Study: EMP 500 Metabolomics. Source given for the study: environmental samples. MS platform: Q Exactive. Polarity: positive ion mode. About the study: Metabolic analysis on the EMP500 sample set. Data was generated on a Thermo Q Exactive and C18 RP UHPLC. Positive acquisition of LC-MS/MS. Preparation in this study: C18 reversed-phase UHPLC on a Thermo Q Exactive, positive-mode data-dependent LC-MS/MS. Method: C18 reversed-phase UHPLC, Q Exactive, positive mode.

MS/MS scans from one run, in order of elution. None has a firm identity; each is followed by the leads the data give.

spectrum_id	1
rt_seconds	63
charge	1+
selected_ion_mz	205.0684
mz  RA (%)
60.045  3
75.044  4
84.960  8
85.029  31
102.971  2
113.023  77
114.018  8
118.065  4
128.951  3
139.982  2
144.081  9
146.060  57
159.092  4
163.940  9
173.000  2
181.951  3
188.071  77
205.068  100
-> Best ion formula, uncertain: C6H14NaO6+. This scan alone may not settle the call.

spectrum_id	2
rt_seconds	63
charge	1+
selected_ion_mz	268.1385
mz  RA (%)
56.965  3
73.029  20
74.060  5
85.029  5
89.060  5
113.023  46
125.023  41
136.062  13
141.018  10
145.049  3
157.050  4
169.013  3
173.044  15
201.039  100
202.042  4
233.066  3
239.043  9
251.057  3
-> Best ion formula, uncertain: C10H22NO7+. This spectrum alone may not be enough to confirm it. Estimated probability 0.72.
Annotated peaks: m/z 73.029 C3H5O2+ | m/z 85.029 C4H5O2+ | m/z 89.060 C4H9O2+ | m/z 113.023 C5H5O3+ | m/z 125.023 C6H5O3+ | m/z 141.018 C6H5O4+ | m/z 173.044 C7H9O5+ loss of C3H13NO2

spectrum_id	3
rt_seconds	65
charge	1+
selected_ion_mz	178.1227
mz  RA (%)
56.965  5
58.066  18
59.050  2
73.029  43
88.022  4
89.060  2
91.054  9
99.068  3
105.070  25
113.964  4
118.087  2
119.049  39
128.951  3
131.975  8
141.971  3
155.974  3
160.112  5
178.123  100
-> Best ion formula, uncertain: C11H16NO+. Estimated probability 0.78.
Annotated peaks: m/z 58.066 C3H8N+ | m/z 59.050 C3H7O+ | m/z 91.054 C7H7+ loss of C4H9NO | m/z 105.070 C8H9+ loss of C3H7NO | m/z 119.049 C8H7O+ loss of C3H9N | m/z 160.112 C11H14N+ loss of H2O | m/z 178.123 C11H16NO+ (precursor)
Candidates for C11H16NO [M]+, with the chance of each: trimethyl(phenacyl)azanium, C[N+](C)(C)CC(=O)c1ccccc1 26% | (2-formylphenyl)methyl-trimethylazanium, C[N+](C)(C)Cc1ccccc1C=O 20% | (3-formylphenyl)methyl-trimethylazanium, C[N+](C)(C)Cc1cccc(C=O)c1 5% | (4-formylphenyl)methyl-trimethylazanium, C[N+](C)(C)Cc1ccc(C=O)cc1 5% | not listed 44%

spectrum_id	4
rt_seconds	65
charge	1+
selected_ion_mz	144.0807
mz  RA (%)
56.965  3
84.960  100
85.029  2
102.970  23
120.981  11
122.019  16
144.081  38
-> Best ion formula, uncertain: C10H10N+. Much of the strong signal is not assigned to this ion.

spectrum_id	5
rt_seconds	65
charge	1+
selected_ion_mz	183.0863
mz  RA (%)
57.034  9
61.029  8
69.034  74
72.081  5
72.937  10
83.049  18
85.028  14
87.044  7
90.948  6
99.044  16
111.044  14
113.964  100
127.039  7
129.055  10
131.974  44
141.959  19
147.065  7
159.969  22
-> Ion formula C6H15O6+; adduct and structure open. Much of the strong signal is not assigned to this ion.

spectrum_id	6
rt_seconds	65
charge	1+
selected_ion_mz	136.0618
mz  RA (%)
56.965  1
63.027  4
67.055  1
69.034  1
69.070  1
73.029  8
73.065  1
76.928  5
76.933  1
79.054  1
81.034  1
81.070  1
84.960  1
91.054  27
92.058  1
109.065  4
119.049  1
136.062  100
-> Best ion formula, uncertain: C5H6N5+.

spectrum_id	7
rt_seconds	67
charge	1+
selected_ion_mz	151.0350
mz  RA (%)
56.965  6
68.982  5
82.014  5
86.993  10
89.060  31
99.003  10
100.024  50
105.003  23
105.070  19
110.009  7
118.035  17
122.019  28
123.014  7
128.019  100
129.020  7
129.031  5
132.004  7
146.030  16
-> Likely magnesium adduct ion: MgC5H7N2O2+. Estimated probability 0.79.

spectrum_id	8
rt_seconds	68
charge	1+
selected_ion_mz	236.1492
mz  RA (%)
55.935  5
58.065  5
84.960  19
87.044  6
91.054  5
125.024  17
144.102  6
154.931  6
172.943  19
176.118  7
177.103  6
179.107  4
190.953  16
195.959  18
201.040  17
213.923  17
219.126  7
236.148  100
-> Reads as inorganic or metal-containing ion. This scan alone may not settle the call. Estimated probability 0.78.

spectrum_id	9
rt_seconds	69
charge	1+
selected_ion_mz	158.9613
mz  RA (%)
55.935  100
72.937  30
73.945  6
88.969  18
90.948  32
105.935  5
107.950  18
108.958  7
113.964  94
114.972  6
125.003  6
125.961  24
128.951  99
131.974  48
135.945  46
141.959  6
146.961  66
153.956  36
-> Reads as inorganic or metal-containing ion. Estimated probability 0.80.

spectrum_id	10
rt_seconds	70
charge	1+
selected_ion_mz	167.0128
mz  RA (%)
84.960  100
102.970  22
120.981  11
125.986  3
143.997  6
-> Reads as inorganic or metal-containing ion. Estimated probability 0.80.

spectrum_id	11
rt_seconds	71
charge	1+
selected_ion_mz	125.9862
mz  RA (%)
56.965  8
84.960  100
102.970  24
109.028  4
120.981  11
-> Likely calcium adduct ion: CaC3H4NO2+. Estimated probability 0.65.

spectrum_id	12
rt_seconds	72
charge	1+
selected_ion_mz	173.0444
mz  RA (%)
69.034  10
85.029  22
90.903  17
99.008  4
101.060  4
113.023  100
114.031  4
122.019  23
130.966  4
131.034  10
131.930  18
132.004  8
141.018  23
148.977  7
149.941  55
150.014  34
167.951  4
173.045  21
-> Likely formula C7H8O5 ([M+H]+, ion C7H9O5+). Estimated probability 0.82.
Annotated peaks: m/z 69.034 C4H5O+ | m/z 85.029 C4H5O2+ loss of C3H4O3 | m/z 101.060 C5H9O2+ loss of C2O3 | m/z 113.023 C5H5O3+ loss of C2H4O2 | m/z 131.034 C5H7O4+ loss of C2H2O | m/z 141.018 C6H5O4+ loss of CH4O | m/z 173.045 C7H9O5+ (precursor)

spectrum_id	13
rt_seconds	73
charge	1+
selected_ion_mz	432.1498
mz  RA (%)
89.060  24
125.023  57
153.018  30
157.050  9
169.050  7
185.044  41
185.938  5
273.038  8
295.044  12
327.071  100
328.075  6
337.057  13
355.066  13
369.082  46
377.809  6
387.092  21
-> Best ion formula, uncertain: C18H26NO11+. Estimated probability 0.51.
Annotated peaks: m/z 89.060 C4H9O2+ | m/z 125.023 C6H5O3+ | m/z 153.018 C7H5O4+ | m/z 157.050 C7H9O4+ | m/z 169.050 C8H9O4+ | m/z 185.044 C8H9O5+ | m/z 327.071 C14H15O9+ | m/z 337.057 C15H13O9+ loss of C3H13NO2 | m/z 355.066 C15H15O10+ loss of C3H11NO | m/z 369.082 C16H17O10+ loss of C2H9NO | m/z 387.092 C16H19O11+ loss of C2H7N

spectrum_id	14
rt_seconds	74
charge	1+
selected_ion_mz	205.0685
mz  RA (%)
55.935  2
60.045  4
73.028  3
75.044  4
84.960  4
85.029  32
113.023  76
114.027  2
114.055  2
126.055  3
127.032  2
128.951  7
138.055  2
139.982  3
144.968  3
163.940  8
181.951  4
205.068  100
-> [M+Na]+ of C6H14O6; probably Mannitol, OCC(O)C(O)C(O)C(O)CO or a near isomer. This scan alone may not settle the call. Estimated probability 0.75.
Annotated peaks: m/z 73.028 C3H5O2+ | m/z 75.044 C3H7O2+ | m/z 85.029 C4H5O2+ | m/z 113.023 C5H5O3+ loss of CH9NaO3 | m/z 205.068 C6H14NaO6+ (precursor)
Candidates for C6H14O6 [M+Na]+, with the chance of each: Mannitol, OCC(O)C(O)C(O)C(O)CO 75% | not listed 25%

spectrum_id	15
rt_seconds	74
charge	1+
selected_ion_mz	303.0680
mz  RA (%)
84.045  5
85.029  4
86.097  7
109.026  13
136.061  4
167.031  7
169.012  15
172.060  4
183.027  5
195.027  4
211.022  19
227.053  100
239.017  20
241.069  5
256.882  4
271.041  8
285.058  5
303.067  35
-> Likely formula C10H16O9 ([M+Na]+, ion C10H16NaO9+). Estimated probability 0.84.
Annotated peaks: m/z 109.026 C4H6NaO2+ | m/z 167.031 C6H8NaO4+ | m/z 183.027 C6H8NaO5+ | m/z 211.022 C7H8NaO6+ loss of C3H8O3 | m/z 227.053 C8H12NaO6+ loss of C2H4O3 | m/z 241.069 C9H14NaO6+ loss of CH2O3 | m/z 271.041 C9H12NaO8+ loss of CH4O | m/z 285.058 C10H14NaO8+ loss of H2O | m/z 303.067 C10H16NaO9+ (precursor)

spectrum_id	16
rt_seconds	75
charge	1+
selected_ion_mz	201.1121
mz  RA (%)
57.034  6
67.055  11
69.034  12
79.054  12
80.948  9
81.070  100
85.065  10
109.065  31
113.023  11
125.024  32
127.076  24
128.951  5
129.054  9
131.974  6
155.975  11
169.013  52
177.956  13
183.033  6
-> Best ion formula, uncertain: C10H17O4+. Estimated probability 0.80.
Annotated peaks: m/z 57.034 C3H5O+ | m/z 67.055 C5H7+ | m/z 69.034 C4H5O+ | m/z 79.054 C6H7+ | m/z 81.070 C6H9+ | m/z 85.065 C5H9O+ | m/z 109.065 C7H9O+ loss of C3H8O3 | m/z 113.023 C5H5O3+ loss of C5H12O | m/z 127.076 C7H11O2+ loss of C3H6O2 | m/z 129.054 C6H9O3+ loss of C4H8O

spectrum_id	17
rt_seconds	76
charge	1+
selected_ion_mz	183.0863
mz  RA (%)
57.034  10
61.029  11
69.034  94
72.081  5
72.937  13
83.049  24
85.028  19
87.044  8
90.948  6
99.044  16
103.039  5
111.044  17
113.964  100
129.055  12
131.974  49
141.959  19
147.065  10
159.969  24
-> Likely formula C6H14O6 ([M+H]+, ion C6H15O6+). Much of the strong signal is not assigned to this ion.

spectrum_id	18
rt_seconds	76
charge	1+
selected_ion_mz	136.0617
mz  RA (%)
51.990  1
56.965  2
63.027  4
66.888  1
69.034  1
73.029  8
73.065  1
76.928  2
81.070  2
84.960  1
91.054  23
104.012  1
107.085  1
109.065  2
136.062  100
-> Best ion formula, uncertain: C5H6N5+.

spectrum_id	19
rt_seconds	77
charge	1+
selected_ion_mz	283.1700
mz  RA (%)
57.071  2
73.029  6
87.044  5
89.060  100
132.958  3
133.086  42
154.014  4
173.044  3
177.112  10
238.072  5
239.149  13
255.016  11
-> Fragments with one fitting formula: 89.060 C4H9O2+, 73.029 C3H5O2+. Possible markers: 89.060 (polyethylene glycol unit).

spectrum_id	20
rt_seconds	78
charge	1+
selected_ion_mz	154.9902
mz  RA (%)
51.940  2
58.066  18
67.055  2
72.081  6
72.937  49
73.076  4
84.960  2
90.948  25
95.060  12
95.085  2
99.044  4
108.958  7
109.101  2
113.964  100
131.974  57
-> Reads as inorganic or metal-containing ion. Estimated probability 0.80.

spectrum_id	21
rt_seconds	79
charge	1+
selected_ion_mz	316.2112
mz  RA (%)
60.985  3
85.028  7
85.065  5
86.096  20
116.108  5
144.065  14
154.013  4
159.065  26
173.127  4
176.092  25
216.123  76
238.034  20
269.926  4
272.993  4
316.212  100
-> Tentatively COC(=O)CCC(=O)OCCN1C(C)(C)CC(O)CC1(C)C (C16H29NO5, [M+H]+). Estimated probability 0.55.
Annotated peaks: m/z 85.028 C4H5O2+ | m/z 85.065 C5H9O+ | m/z 86.096 C5H12N+ | m/z 144.065 C6H10NO3+ | m/z 159.065 C7H11O4+ | m/z 176.092 C7H14NO4+ | m/z 216.123 C10H18NO4+ | m/z 316.212 C16H30NO5+ (precursor)
Candidates for C16H29NO5 [M+H]+, with the chance of each: COC(=O)CCC(=O)OCCN1C(C)(C)CC(O)CC1(C)C 55% | C=C(CC(=O)OC)OOCCN1C(C)(C)CC(O)CC1(C)C 4% | not listed 41%

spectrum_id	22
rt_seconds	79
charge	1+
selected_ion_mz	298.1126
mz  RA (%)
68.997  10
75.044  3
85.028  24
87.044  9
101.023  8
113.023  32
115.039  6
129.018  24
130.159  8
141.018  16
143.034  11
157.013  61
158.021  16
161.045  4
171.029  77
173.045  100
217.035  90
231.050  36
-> Best ion formula, uncertain: C10H20NO9+. Estimated probability 0.63.
Annotated peaks: m/z 68.997 C3HO2+ | m/z 85.028 C4H5O2+ | m/z 87.044 C4H7O2+ | m/z 101.023 C4H5O3+ | m/z 113.023 C5H5O3+ | m/z 115.039 C5H7O3+ | m/z 129.018 C5H5O4+ | m/z 141.018 C6H5O4+ | m/z 143.034 C6H7O4+ | m/z 157.013 C6H5O5+ | m/z 158.021 C6H6O5+• | m/z 171.029 C7H7O5+ | m/z 173.045 C7H9O5+ | m/z 217.035 C8H9O7+ loss of C2H11NO2 | m/z 231.050 C9H11O7+ loss of CH9NO2

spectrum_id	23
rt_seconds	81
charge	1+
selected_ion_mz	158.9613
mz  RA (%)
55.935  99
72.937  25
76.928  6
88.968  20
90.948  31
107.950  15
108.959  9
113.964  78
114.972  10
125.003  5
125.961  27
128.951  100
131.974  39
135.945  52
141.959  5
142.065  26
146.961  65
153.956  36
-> Reads as inorganic or metal-containing ion. Estimated probability 0.80.

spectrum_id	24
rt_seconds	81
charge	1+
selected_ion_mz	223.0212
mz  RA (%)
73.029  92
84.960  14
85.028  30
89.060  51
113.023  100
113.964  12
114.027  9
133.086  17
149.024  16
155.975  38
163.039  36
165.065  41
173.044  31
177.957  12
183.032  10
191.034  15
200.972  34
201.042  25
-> Ion formula C8H8NaO6+; adduct and structure open. Another ion of the same compound would help confirm this. Much of the strong signal is not assigned to this ion.

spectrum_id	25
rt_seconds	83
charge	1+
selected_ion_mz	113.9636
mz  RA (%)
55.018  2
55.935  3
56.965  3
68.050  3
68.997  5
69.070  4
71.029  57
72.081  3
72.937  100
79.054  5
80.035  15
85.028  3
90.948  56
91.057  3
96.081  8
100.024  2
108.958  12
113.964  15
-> Likely iron adduct ion: FeC2H4NO+. Estimated probability 0.97.
